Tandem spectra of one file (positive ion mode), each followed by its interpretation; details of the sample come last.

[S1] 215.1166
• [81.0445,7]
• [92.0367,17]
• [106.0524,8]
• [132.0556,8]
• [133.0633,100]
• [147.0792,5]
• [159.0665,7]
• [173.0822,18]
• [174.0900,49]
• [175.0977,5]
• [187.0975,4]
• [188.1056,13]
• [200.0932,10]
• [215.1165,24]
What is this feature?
Losses from the precursor: HCN to 188.1056. Low-mass fragments fit 173.0822 C9H9N4+, 159.0665 C8H7N4+, 81.0445 C4H5N2+. No formula scored well. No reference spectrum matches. tR 11.9 min.

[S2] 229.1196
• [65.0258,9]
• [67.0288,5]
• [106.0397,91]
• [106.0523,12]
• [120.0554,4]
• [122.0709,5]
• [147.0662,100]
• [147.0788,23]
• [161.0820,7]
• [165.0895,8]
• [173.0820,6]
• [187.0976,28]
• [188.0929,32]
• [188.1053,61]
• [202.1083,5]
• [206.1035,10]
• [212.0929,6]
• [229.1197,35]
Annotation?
Fragment formulas: 188.0929 C9H10N5+, 187.0976 C10H11N4+, 147.0662 C7H7N4+, 106.0397 C5H4N3+. Best ion formula, uncertain: C11H13N6+. tR 12.4 min.

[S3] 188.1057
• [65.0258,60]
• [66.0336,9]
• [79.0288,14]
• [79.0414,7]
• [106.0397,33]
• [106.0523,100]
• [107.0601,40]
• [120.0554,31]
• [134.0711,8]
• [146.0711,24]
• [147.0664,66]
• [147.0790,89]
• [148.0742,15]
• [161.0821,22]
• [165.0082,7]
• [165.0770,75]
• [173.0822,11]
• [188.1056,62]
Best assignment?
Low-mass fragments fit 147.0664 C7H7N4+, 146.0711 C8H8N3+, 120.0554 C6H6N3+. No formula scored well. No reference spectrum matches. tR 12.0 min.

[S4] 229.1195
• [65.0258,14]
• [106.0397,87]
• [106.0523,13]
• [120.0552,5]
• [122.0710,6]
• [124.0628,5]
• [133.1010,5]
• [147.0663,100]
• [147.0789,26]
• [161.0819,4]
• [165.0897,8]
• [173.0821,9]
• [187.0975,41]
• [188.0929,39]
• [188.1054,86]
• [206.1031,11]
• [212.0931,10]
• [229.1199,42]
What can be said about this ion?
Fragment formulas: 212.0931 C11H10N5+, 188.0929 C9H10N5+, 187.0975 C10H11N4+, 173.0821 C9H9N4+, 147.0663 C7H7N4+, 106.0397 C5H4N3+. Best ion formula, uncertain: C11H13N6+. tR 12.0 min.

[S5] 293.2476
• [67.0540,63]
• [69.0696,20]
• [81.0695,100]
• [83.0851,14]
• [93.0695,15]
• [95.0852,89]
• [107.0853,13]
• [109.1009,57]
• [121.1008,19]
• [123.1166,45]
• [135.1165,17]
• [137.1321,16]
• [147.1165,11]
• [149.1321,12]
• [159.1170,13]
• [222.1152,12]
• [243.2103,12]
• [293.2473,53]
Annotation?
Peaks explained: 109.1009 C8H13+, 95.0852 C7H11+, 81.0695 C6H9+, 67.0540 C5H7+. A weak lead: FA 18:3 methyl ester, C19H32O2, [M+H]+. tR 11.7 min.

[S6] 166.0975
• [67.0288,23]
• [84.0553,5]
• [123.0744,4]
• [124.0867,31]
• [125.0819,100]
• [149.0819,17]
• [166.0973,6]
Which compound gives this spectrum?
Losses from the precursor: C2H2O to 124.0867. Best ion formula, uncertain: C8H12N3O+. This spectrum alone may not be enough to confirm it. Much of the strong signal is not assigned to this ion. tR 11.7 min.

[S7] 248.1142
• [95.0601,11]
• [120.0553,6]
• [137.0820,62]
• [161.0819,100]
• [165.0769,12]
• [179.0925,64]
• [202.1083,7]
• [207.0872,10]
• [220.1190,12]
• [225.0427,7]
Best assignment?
Losses from the precursor: CO to 220.1190. Fragments: 179.0925 C8H11N4O+, 161.0819 C8H9N4+, 137.0820 C6H9N4+. Best ion formula, uncertain: C11H14N5O2+. tR 12.2 min.

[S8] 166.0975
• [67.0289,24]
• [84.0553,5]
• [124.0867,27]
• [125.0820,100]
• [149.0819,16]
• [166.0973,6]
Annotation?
Losses from the precursor: C2H2O to 124.0867. Best ion formula, uncertain: C8H12N3O+. This spectrum alone may not be enough to confirm it. Much of the strong signal is not assigned to this ion. tR 12.0 min.

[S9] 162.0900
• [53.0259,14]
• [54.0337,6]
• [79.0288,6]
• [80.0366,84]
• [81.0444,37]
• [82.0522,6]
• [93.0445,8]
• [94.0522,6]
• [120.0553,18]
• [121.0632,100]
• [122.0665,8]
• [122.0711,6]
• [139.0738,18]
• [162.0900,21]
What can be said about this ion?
Low-mass fragments fit 120.0553 C6H6N3+, 93.0445 C5H5N2+, 54.0337 C3H4N+. No formula scored well. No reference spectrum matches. tR 12.1 min.

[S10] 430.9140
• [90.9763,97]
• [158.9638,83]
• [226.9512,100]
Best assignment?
Likely salt cluster ion: C6H6O12Na7+. tR 12.3 min.

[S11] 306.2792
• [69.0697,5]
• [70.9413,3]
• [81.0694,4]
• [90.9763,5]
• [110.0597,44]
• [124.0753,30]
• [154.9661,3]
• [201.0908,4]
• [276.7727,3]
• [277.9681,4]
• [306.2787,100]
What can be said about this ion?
Fragment formulas: 124.0753 C7H10NO+, 110.0597 C6H8NO+, 81.0694 C6H9+, 69.0697 C5H9+. Ion C20H36NO+, likely [M+H]+ of C20H35NO; structure open. tR 11.7 min.
Chance of each structure for C20H35NO [M+H]+: 4-(tetradecylamino)phenol, CCCCCCCCCCCCCCNc1ccc(O)cc1: 0.25; 4-(12-methyltridecylamino)phenol, CC(C)CCCCCCCCCCCNc1ccc(O)cc1: 0.07; 2-heptadeca-1,3-dienyl-4,5-dihydro-1,3-oxazole, CCCCCCCCCCCCCC=CC=CC1=NCCO1: 0.03; something else: 0.65

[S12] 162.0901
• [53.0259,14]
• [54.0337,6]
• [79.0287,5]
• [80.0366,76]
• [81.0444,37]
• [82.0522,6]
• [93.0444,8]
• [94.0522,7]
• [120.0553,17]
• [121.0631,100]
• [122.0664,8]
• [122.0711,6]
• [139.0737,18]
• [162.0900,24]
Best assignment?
Low-mass fragments fit 120.0553 C6H6N3+, 93.0444 C5H5N2+, 54.0337 C3H4N+. No formula scored well. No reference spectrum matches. tR 11.7 min.

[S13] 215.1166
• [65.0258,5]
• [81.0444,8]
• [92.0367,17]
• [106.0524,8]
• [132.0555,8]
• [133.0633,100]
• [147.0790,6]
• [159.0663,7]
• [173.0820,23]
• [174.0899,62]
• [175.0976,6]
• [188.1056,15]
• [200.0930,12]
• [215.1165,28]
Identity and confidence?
Losses from the precursor: HCN to 188.1056. Low-mass fragments fit 173.0820 C9H9N4+, 159.0663 C8H7N4+, 81.0444 C4H5N2+. No formula scored well. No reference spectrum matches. tR 12.4 min.

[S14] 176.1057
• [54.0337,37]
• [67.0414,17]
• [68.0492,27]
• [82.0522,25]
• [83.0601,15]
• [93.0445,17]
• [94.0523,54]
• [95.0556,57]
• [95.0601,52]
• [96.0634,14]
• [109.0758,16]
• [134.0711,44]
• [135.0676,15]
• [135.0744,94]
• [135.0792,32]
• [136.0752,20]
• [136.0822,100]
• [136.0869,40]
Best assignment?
Low-mass fragments fit 136.0869 C7H10N3+, 134.0711 C7H8N3+, 54.0337 C3H4N+. No formula scored well. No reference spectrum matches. tR 12.0 min.

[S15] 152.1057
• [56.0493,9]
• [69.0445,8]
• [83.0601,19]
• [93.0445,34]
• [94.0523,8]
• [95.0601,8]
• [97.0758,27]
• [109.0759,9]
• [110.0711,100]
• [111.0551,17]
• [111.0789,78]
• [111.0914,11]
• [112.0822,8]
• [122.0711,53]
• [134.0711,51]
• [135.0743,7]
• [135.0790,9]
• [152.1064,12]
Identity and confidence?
Low-mass fragments fit 122.0711 C6H8N3+, 110.0711 C5H8N3+, 93.0445 C5H5N2+. Commonly read as 110.0711 (histidine immonium), though other structures fit. No formula scored well. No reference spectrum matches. tR 12.2 min.

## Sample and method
MS platform: Orbitrap Fusion Lumos
Run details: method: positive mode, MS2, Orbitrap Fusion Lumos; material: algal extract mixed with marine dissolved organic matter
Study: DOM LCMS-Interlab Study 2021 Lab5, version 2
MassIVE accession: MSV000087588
